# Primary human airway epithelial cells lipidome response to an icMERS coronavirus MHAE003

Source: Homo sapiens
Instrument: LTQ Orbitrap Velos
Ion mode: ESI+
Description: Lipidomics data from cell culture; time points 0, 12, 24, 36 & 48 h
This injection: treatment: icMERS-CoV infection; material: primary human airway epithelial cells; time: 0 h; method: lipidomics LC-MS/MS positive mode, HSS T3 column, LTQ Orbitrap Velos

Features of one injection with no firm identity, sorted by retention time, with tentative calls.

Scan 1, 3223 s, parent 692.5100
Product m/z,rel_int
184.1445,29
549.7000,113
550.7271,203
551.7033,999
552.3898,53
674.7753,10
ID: Likely inorganic or metal-containing ion.

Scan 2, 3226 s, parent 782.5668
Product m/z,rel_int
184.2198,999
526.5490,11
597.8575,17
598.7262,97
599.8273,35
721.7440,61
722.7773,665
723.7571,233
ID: Ion formula probably C44H81NO8P+.

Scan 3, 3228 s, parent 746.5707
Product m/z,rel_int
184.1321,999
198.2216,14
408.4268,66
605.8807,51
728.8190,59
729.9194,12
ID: A weak lead: PC 33:1, C41H80NO8P, [M+H]+.
Peaks: 184.1321 = C10H18NO2+

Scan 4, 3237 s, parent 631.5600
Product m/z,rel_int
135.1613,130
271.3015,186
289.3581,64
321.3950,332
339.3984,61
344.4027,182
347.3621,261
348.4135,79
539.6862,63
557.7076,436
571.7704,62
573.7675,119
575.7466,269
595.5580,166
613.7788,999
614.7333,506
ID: Ion formula probably C41H75O4+. A better scan would help confirm this.

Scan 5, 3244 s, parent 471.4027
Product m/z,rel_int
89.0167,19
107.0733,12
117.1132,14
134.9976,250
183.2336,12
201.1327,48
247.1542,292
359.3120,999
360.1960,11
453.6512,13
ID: Ion formula C28H55O5+; adduct and structure open. A better scan would help confirm this.

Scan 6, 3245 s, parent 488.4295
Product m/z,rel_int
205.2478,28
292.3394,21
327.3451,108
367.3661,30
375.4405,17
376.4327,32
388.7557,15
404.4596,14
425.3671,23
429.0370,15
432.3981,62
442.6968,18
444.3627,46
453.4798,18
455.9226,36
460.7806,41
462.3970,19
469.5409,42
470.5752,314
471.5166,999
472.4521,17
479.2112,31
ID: Ion formula probably C28H58NO5+. Another ion of the same compound would help confirm this. Much of the strong signal is not assigned to this ion.

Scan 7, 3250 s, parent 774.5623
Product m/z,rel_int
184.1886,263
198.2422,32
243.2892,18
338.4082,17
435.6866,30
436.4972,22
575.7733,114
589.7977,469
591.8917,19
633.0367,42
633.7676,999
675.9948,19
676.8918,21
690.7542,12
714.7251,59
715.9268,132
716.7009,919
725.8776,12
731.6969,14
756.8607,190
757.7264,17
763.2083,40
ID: Ion formula probably C42H81NO9P+. Much of the strong signal is not assigned to this ion.

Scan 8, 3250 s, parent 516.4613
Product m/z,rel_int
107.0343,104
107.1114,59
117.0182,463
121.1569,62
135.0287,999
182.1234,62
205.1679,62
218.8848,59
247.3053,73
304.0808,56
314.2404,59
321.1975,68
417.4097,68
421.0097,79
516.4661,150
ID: Ion formula probably C30H62NO5+.
Peaks: 516.4661 = C30H62NO5+ precursor; 417.4097 = C29H53O+ (CH9NO4 lost); 135.0287 = C4H7O5+; 117.0182 = C4H5O4+; 107.0343 = C3H7O4+

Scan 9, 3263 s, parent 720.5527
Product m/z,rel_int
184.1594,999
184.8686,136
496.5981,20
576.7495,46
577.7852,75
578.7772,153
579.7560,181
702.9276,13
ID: Ion formula probably C39H79NO8P+. Much of the strong signal is not assigned to this ion.

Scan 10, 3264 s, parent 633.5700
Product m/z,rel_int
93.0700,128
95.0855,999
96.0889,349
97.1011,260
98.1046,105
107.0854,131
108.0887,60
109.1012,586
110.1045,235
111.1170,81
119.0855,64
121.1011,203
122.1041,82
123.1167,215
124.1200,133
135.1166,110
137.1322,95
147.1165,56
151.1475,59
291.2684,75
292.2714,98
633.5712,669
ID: Low-mass fragments fit 147.1165 C11H15+, 137.1322 C10H17+, 135.1166 C10H15+, 123.1167 C9H15+, 121.1011 C9H13+, 119.0855 C9H11+, 111.1170 C8H15+, 109.1012 C8H13+, 107.0854 C8H11+, 97.1011 C7H13+, 95.0855 C7H11+, 93.0700 C7H9+.

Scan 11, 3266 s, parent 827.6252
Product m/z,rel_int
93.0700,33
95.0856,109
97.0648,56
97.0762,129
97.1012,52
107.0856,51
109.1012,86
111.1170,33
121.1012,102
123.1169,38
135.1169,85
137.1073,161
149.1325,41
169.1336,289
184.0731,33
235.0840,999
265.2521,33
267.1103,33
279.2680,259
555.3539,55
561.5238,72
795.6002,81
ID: Ion formula probably C46H88N2O8P+.
Peaks: 795.6002 = C45H84N2O7P+ (CH4O lost); 555.3539 = C29H52N2O6P+; 279.2680 = C19H35O+; 235.0840 = C8H16N2O4P+; 169.1336 = C9H17N2O+; 149.1325 = C11H17+; 137.1073 = C8H13N2+; 135.1169 = C10H15+; 121.1012 = C9H13+; 109.1012 = C8H13+; 107.0856 = C8H11+; 97.1012 = C7H13+; 97.0762 = C5H9N2+; 97.0648 = C6H9O+; 95.0856 = C7H11+

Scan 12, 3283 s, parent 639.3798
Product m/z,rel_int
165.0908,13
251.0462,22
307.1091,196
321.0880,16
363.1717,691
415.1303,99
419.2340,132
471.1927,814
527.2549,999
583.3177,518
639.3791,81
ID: Mass differences fit C4H8 to 583.3177. Tentative formulas, best first: C38H56O6P+ (score 0.19, explains 100%).

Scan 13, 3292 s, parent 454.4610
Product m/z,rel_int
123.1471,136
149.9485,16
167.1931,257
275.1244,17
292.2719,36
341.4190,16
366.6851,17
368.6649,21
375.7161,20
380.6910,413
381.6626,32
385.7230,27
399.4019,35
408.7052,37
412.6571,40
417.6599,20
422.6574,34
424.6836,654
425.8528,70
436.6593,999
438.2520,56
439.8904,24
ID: Ion formula C29H60NO2+; adduct and structure open. A better scan would help confirm this. Much of the strong signal is not assigned to this ion.

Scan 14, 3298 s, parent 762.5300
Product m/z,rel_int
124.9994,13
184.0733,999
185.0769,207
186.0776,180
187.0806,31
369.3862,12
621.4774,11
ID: Likely formula C40H76NO10P ([M+H]+, ion C40H77NO10P+).
Peaks: 184.0733 = C5H15NO4P+

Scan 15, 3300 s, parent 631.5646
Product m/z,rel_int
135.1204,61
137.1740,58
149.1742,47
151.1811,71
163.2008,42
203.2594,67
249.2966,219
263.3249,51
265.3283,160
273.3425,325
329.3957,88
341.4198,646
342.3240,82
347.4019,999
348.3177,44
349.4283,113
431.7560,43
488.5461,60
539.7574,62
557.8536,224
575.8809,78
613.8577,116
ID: Ion formula probably C41H75O4+.

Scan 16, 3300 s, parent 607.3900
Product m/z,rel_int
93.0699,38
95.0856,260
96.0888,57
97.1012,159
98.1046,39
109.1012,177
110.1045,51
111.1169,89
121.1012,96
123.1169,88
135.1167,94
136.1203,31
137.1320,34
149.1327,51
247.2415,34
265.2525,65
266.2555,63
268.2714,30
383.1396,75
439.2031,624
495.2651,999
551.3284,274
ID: Likely formula C38H55O4P ([M+H]+, ion C38H56O4P+).
Candidates for C38H55O4P [M+H]+, with the chance of each: CC(C)(C)c1ccc(OP(=O)(Oc2ccc(C(C)(C)C)cc2C(C)(C)C)Oc2ccc(C(C)(C)C)cc2C(C)(C)C)cc1 (in silico): 15%; (2-tert-butylphenyl) bis(2,4-ditert-butylphenyl) phosphate, CC(C)(C)c1ccc(OP(=O)(Oc2ccccc2C(C)(C)C)Oc2ccc(C(C)(C)C)cc2C(C)(C)C)c(C(C)(C)C)c1: 6%; something else: 79%
Peaks: 551.3284 = C34H48O4P+ (C4H8 lost); 495.2651 = C30H40O4P+; 439.2031 = C26H32O4P+; 383.1396 = C22H24O4P+; 265.2525 = C18H33O+; 149.1327 = C11H17+; 135.1167 = C10H15+; 123.1169 = C9H15+; 121.1012 = C9H13+; 111.1169 = C8H15+; 109.1012 = C8H13+; 97.1012 = C7H13+; 95.0856 = C7H11+

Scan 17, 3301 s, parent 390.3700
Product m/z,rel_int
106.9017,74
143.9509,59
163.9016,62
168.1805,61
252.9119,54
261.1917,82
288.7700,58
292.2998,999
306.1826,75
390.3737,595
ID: Tentative formulas, best first: C26H48NO+ (score 0.10, explains 33%).

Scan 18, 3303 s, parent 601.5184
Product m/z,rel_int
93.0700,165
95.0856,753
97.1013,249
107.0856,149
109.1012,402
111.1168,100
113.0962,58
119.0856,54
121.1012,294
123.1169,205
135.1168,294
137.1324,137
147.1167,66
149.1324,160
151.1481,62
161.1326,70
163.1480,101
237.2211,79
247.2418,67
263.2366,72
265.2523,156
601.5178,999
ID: Likely formula C39H70O5 ([M+H-H2O]+, ion C39H69O4+).
Peaks: 601.5178 = C39H69O4+ precursor; 265.2523 = C18H33O+; 263.2366 = C18H31O+; 247.2418 = C18H31+; 237.2211 = C16H29O+; 163.1480 = C12H19+; 161.1326 = C12H17+; 151.1481 = C11H19+; 149.1324 = C11H17+; 147.1167 = C11H15+; 137.1324 = C10H17+; 135.1168 = C10H15+; 123.1169 = C9H15+; 121.1012 = C9H13+; 119.0856 = C9H11+; 113.0962 = C7H13O+; 111.1168 = C8H15+; 109.1012 = C8H13+; 107.0856 = C8H11+; 97.1013 = C7H13+; 95.0856 = C7H11+; 93.0700 = C7H9+

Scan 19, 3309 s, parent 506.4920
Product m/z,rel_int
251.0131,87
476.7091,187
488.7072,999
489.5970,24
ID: Ion formula C33H64NO2+; adduct and structure open. A better scan would help confirm this. Much of the strong signal is not assigned to this ion.

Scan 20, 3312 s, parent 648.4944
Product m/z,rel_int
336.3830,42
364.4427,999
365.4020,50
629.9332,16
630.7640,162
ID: Ion formula C35H71NO7P+; adduct and structure open. A better scan would help confirm this.

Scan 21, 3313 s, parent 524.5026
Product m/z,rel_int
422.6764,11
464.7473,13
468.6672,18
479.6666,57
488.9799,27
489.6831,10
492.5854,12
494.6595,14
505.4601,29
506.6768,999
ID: Ion formula probably C33H66NO3+. A better scan would help confirm this.

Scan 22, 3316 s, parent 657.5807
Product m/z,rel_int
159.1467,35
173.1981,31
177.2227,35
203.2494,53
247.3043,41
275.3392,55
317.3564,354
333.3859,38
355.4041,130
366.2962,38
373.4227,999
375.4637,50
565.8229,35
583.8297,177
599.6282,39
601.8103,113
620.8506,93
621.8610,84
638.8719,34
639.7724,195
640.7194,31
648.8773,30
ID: Ion formula C43H77O4+; adduct and structure open. A better scan would help confirm this.
